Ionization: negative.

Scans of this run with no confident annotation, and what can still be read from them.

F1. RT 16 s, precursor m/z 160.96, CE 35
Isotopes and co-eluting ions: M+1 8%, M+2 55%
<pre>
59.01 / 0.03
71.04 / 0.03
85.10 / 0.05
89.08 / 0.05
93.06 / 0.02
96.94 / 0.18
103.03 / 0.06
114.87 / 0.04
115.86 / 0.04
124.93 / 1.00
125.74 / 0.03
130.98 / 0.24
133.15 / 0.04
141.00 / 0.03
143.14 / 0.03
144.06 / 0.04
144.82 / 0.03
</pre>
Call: Tentative composition C6H3Cl2O-. This spectrum alone may not be enough to confirm it.

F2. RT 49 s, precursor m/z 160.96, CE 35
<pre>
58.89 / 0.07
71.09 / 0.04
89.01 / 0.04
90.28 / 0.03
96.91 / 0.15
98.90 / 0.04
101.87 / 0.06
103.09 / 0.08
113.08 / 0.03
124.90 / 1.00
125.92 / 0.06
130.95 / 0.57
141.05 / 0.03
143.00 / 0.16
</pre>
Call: Tentative composition C6H3Cl2O-. This spectrum alone may not be enough to confirm it.

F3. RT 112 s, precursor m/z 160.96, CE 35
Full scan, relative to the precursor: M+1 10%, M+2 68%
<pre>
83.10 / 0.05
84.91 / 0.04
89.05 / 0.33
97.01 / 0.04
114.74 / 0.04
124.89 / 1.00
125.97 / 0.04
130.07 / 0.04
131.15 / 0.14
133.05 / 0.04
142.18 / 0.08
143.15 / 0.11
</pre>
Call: Tentative composition C6H3Cl2O-. This spectrum alone may not be enough to confirm it.

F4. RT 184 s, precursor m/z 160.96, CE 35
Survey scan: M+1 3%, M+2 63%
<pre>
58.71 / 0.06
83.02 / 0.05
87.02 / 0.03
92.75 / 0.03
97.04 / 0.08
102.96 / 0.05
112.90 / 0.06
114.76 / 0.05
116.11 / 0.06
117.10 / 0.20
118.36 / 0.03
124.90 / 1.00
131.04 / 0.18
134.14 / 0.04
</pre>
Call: Tentative composition C6H3Cl2O-. This spectrum alone may not be enough to confirm it.

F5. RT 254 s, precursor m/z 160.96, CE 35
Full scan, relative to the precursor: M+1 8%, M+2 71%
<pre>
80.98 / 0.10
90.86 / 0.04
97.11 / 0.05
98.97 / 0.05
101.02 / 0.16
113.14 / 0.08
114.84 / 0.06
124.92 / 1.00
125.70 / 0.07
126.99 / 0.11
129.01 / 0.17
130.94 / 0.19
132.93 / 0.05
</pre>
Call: Tentative composition C6H3Cl2O-. This spectrum alone may not be enough to confirm it.

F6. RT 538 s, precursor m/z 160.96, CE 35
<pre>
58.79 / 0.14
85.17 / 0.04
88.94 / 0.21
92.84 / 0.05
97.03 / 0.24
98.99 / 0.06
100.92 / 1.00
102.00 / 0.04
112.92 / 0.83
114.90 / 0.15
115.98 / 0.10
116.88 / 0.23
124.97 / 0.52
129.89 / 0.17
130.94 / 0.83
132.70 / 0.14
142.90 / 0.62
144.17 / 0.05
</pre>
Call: Tentative composition C6H3Cl2O-. This spectrum alone may not be enough to confirm it.

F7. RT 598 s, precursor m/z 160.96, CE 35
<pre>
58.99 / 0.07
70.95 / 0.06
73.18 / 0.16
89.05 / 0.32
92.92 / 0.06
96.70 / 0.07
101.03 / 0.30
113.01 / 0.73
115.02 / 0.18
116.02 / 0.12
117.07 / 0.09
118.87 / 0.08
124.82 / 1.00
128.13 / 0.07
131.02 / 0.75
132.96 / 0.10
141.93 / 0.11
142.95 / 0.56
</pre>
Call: Tentative composition C6H3Cl2O-. This spectrum alone may not be enough to confirm it.

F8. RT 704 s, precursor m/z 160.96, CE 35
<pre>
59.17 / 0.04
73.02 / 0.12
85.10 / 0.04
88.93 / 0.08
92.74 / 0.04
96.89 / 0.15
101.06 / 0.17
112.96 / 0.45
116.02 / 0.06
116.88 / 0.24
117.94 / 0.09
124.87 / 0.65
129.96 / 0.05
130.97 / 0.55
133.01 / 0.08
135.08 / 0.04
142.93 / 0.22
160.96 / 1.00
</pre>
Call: Tentative composition C6H3Cl2O-. This spectrum alone may not be enough to confirm it.

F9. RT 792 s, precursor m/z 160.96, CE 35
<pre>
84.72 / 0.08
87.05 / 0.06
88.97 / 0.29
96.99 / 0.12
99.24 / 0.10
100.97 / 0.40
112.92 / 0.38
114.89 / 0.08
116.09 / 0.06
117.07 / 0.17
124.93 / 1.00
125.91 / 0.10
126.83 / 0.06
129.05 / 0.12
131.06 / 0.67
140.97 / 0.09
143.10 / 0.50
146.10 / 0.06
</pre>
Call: Tentative composition C6H3Cl2O-. This spectrum alone may not be enough to confirm it.

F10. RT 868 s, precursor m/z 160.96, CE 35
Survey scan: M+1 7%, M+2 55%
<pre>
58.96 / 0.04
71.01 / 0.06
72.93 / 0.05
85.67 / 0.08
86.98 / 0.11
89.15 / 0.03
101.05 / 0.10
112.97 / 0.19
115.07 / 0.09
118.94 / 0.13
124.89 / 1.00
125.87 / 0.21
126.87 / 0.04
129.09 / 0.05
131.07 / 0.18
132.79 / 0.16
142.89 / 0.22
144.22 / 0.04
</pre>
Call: Tentative composition C6H3Cl2O-. This spectrum alone may not be enough to confirm it.

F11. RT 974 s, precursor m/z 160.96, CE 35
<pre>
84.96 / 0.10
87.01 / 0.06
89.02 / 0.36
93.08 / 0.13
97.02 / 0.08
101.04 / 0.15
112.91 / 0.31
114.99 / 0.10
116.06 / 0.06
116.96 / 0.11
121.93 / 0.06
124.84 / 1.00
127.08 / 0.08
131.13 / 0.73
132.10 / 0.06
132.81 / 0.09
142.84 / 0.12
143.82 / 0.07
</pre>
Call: Tentative composition C6H3Cl2O-. This spectrum alone may not be enough to confirm it.

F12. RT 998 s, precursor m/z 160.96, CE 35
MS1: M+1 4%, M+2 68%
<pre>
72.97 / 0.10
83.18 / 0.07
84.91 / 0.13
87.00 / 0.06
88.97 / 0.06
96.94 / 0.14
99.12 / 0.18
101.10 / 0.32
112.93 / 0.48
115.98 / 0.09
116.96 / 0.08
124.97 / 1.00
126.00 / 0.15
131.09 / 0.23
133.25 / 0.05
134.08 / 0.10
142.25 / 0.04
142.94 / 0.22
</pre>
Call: Tentative composition C6H3Cl2O-. This spectrum alone may not be enough to confirm it.

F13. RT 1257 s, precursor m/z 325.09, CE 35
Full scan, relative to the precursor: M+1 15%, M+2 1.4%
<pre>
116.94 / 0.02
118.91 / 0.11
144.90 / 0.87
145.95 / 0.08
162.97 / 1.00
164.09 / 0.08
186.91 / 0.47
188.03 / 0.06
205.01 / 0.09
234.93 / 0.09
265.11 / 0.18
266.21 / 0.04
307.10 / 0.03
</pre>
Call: Tentative composition C15H17O8-. This spectrum alone may not be enough to confirm it.

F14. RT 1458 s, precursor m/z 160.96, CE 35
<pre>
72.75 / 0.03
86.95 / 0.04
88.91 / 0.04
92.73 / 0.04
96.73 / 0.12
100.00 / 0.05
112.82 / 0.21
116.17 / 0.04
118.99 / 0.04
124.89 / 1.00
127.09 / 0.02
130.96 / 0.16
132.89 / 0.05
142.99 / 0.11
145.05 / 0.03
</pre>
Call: Tentative composition C6H3Cl2O-. This spectrum alone may not be enough to confirm it.

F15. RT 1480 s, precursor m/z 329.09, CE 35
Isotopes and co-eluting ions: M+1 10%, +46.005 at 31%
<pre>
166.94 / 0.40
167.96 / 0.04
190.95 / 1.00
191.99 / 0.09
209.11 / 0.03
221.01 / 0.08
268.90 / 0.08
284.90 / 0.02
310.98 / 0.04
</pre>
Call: Tentative composition C14H17O9-. This spectrum alone may not be enough to confirm it.
